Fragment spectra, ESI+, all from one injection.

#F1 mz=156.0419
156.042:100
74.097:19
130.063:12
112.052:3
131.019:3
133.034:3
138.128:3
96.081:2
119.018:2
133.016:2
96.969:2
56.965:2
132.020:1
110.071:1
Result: Reads as inorganic or metal-containing ion. This scan alone may not settle the call. (p = 0.78). Observed at 0.2 min.

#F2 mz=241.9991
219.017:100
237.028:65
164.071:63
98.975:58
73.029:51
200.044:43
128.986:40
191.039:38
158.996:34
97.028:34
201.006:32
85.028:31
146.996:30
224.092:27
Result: Reads as inorganic or metal-containing ion. This scan alone may not settle the call. (p = 0.78). Observed at 0.3 min.

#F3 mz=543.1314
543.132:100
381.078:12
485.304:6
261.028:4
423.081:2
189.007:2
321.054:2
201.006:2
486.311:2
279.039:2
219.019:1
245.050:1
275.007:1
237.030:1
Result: Ion formula probably C18H32KO16+. This scan alone may not settle the call. Observed at 0.3 min.

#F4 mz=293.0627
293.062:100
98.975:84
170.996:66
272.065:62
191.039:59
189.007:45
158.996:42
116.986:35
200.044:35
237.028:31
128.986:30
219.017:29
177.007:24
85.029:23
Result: Reads as metal adduct ion. (p = 0.60). Observed at 0.3 min.

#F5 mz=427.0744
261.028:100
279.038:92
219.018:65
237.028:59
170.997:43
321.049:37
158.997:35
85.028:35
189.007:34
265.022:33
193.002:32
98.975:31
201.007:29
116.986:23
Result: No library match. No confident formula. Mass differences fit C6H10O5 to 265.022. Fragments with one fitting formula: 85.028 C4H5O2+. Observed at 0.3 min.

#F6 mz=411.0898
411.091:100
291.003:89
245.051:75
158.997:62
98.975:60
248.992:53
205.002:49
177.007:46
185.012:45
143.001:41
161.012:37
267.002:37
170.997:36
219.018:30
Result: Reads as metal adduct ion. (p = 0.58). Observed at 0.3 min.

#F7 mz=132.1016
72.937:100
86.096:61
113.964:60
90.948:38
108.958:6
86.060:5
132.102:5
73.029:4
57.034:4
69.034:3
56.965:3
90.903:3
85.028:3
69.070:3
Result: Ion formula C6H14NO2+; adduct and structure open. Some main peaks are unassigned, so the spectrum may be mixed. Observed at 0.4 min.

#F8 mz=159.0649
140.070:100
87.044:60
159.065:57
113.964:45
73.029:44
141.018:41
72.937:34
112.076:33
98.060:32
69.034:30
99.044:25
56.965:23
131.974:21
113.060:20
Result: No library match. No confident formula. Mass differences fit CH2O2 to 113.060, C2H4O2 to 99.044. Fragments with one fitting formula: 113.060 C6H9O2+, 99.044 C5H7O2+, 98.060 C5H8NO+, 87.044 C4H7O2+, 73.029 C3H5O2+, 69.034 C4H5O+. Observed at 0.4 min.

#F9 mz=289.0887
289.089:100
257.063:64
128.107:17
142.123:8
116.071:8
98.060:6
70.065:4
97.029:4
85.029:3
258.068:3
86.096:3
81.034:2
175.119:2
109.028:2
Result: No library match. No confident formula. Mass differences fit CH4O to 257.063. Fragments with one fitting formula: 97.029 C5H5O2+, 85.029 C4H5O2+, 70.065 C4H8N+. Observed at 0.4 min.

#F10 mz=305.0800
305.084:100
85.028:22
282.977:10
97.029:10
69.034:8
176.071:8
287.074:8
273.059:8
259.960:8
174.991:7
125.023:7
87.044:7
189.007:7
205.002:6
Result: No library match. No confident formula. Fragments with one fitting formula: 125.023 C6H5O3+, 97.029 C5H5O2+, 87.044 C4H7O2+, 85.028 C4H5O2+, 69.034 C4H5O+. Observed at 0.4 min.

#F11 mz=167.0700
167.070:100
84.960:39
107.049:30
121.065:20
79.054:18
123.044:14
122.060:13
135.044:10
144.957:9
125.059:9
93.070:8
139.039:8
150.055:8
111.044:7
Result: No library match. No confident formula. Mass differences fit CH4O to 135.044, C2H2O to 125.059, CH2O2 to 121.065, C2H4O2 to 107.049. Fragments with one fitting formula: 139.039 C7H7O3+, 125.059 C7H9O2+, 123.044 C7H7O2+, 122.060 C7H8NO+, 121.065 C8H9O+, 111.044 C6H7O2+, 107.049 C7H7O+, 93.070 C7H9+, 79.054 C6H7+. Observed at 0.4 min.

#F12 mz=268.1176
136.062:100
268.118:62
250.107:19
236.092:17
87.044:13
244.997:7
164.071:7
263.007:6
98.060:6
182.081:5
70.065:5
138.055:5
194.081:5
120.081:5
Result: Ion formula probably C13H18NO5+. Observed at 0.5 min.

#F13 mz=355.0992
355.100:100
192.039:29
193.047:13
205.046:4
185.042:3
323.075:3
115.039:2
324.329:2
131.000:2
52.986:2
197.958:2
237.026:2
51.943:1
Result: [M+Na]+ of C14H20O9; a weak lead is Leonuriside A, COc1cc(O)cc(OC)c1OC1OC(CO)C(O)C(O)C1O or something close to it. Likely class: Organooxygen compounds. (p = 0.52). Observed at 0.5 min.
Assigned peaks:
115.039 = C5H7O3+
185.042 = C6H10NaO5+ (C8H10O4 lost)
192.039 = C8H9NaO4+•
193.047 = C8H10NaO4+ (C6H10O5 lost)
205.046 = C9H10NaO4+ (C5H10O5 lost)
355.100 = C14H20NaO9+ (precursor)
Structure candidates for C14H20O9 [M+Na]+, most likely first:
0.32 Leonuriside A, COc1cc(O)cc(OC)c1OC1OC(CO)C(O)C(O)C1O
0.16 Koaburaside, COc1cc(OC2OC(CO)C(O)C(O)C2O)cc(OC)c1O
0.52 something else

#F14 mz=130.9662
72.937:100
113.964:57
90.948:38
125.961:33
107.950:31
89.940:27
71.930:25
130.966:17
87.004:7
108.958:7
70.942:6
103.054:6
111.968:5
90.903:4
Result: Reads as inorganic or metal-containing ion. (p = 0.80). Observed at 0.6 min.

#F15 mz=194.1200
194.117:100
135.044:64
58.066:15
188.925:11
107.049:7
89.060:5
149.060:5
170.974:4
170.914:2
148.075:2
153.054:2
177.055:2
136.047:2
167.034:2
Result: Likely formula C11H15NO2 ([M+H]+, ion C11H16NO2+). (p = 0.86). Observed at 0.6 min.
Assigned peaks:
58.066 = C3H8N+ (C8H8O2 lost)
107.049 = C7H7O+ (C4H9NO lost)
135.044 = C8H7O2+ (C3H9N lost)
149.060 = C9H9O2+ (C2H7N lost)
194.117 = C11H16NO2+ (precursor)
Structure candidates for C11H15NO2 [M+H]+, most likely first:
0.26 Butyl 4-aminobenzoate, CCCCOC(=O)c1ccc(N)cc1
0.07 pentyl pyridine-4-carboxylate, CCCCCOC(=O)c1ccncc1
0.67 something else

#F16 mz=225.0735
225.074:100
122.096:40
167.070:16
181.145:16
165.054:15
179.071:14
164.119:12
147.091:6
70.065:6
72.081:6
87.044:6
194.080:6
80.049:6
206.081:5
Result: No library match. No confident formula. Fragments with one fitting formula: 87.044 C4H7O2+, 80.049 C5H6N+, 72.081 C4H10N+, 70.065 C4H8N+. Observed at 0.6 min.

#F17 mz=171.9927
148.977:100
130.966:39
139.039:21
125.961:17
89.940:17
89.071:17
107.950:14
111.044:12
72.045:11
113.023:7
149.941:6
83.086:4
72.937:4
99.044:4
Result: Reads as inorganic or metal-containing ion. (p = 0.80). Observed at 0.6 min.

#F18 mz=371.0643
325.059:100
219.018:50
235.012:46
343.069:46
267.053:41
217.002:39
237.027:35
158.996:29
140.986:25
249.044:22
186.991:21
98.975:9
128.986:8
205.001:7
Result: Reads as metal adduct ion. (p = 0.85). Observed at 0.8 min.

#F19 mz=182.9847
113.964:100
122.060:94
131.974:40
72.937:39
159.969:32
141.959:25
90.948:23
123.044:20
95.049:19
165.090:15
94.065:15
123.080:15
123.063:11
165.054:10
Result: Reads as iron adduct ion (FeC5H7N2O2+). This scan alone may not settle the call. (p = 0.92). Observed at 0.8 min.

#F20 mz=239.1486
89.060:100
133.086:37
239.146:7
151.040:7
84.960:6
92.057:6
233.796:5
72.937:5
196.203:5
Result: Likely pentaethylene glycol, OCCOCCOCCOCCOCCO (C10H22O6, [M+H]+). (p = 0.83). Observed at 0.9 min.
Assigned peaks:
89.060 = C4H9O2+ (piece *CCOCCO)
133.086 = C6H13O3+ (piece *CCOCCOCCO)
239.146 = C10H23O6+ (precursor)
Structure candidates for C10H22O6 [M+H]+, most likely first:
0.83 pentaethylene glycol, OCCOCCOCCOCCOCCO
0.17 something else

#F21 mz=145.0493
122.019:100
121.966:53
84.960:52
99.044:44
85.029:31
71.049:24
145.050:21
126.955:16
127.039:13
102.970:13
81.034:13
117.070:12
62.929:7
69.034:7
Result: Ion formula probably C6H9O4+. Some main peaks are unassigned, so the spectrum may be mixed. Observed at 0.9 min.

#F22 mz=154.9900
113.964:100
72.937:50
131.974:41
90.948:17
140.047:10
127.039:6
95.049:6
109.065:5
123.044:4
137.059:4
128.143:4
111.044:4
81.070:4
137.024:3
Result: Reads as inorganic or metal-containing ion. (p = 0.80). Observed at 0.9 min.

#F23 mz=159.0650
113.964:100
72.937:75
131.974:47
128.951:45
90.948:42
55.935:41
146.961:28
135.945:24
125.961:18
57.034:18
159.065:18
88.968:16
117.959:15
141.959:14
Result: Ion formula probably C7H11O4+. This spectrum alone may not be enough to confirm it. Some main peaks are unassigned, so the spectrum may be mixed. Observed at 0.9 min.

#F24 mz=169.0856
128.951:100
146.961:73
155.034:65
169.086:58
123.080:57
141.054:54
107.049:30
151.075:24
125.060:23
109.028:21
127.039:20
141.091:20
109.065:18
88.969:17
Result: Ion formula C9H13O3+; adduct and structure open. (p = 0.99). Observed at 1.0 min.
Assigned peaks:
107.049 = C7H7O+ (C2H6O2 lost)
109.028 = C6H5O2+ (C3H8O lost)
109.065 = C7H9O+ (C2H4O2 lost)
123.080 = C8H11O+ (CH2O2 lost)
125.060 = C7H9O2+ (C2H4O lost)
127.039 = C6H7O3+ (C3H6 lost)
141.054 = C7H9O3+ (C2H4 lost)
141.091 = C8H13O2+ (CO lost)
151.075 = C9H11O2+ (H2O lost)
169.086 = C9H13O3+ (precursor)

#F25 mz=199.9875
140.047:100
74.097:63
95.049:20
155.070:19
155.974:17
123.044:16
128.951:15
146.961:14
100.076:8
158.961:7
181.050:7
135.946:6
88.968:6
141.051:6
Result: Reads as inorganic or metal-containing ion. This scan alone may not settle the call. (p = 0.78). Observed at 1.0 min.

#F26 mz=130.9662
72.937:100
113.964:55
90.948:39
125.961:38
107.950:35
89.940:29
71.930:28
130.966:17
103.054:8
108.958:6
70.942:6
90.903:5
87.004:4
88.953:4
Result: Reads as inorganic or metal-containing ion. (p = 0.80). Observed at 1.1 min.

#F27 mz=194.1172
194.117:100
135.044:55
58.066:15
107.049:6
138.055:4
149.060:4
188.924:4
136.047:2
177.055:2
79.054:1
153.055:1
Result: [M]+ of C11H16NO2; a weak lead is (4-carboxyphenyl)methyl-trimethylazanium, C[N+](C)(C)Cc1ccc(C(=O)O)cc1 or something close to it. (p = 0.52). Observed at 1.1 min.
Assigned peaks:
58.066 = C3H8N+ (C8H8O2 lost)
107.049 = C7H7O+ (C4H9NO lost)
135.044 = C8H7O2+ (C3H9N lost)
138.055 = C7H8NO2+ (C4H8 lost)
149.060 = C9H9O2+ (C2H7N lost)
194.117 = C11H16NO2+ (precursor)
Structure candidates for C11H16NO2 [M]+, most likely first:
0.47 (4-carboxyphenyl)methyl-trimethylazanium, C[N+](C)(C)Cc1ccc(C(=O)O)cc1
0.06 (3-carboxyphenyl)methyl-trimethylazanium, C[N+](C)(C)Cc1cccc(C(=O)O)c1
0.47 something else

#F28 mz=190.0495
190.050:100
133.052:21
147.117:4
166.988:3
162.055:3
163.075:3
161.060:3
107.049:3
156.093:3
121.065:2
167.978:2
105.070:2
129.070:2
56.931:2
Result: Likely formula C10H7NO3 ([M+H]+, ion C10H8NO3+). (p = 0.83). Observed at 1.1 min.
Assigned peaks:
107.049 = C7H7O+ (C3HNO2 lost)
133.052 = C8H7NO+•
162.055 = C9H8NO2+ (CO lost)
190.050 = C10H8NO3+ (precursor)

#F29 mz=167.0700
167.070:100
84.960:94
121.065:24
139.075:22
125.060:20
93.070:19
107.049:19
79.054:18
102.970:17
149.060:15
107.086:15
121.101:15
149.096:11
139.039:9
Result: Ion formula C9H11O3+; adduct and structure open. (p = 1.00). Observed at 1.1 min.
Assigned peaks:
79.054 = C6H7+ (C3H4O3 lost)
93.070 = C7H9+ (C2H2O3 lost)
107.049 = C7H7O+ (C2H4O2 lost)
121.065 = C8H9O+ (CH2O2 lost)
125.060 = C7H9O2+ (C2H2O lost)
139.039 = C7H7O3+ (C2H4 lost)
139.075 = C8H11O2+ (CO lost)
149.060 = C9H9O2+ (H2O lost)
167.070 = C9H11O3+ (precursor)

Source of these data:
Acquired on: Q Exactive
Preparation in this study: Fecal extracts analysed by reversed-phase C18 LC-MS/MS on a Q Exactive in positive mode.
Run type: medium control
Project: ONR Primary - Rat - fecal
Keywords: ONR, Stool, metabolomics, sleep, GNPS
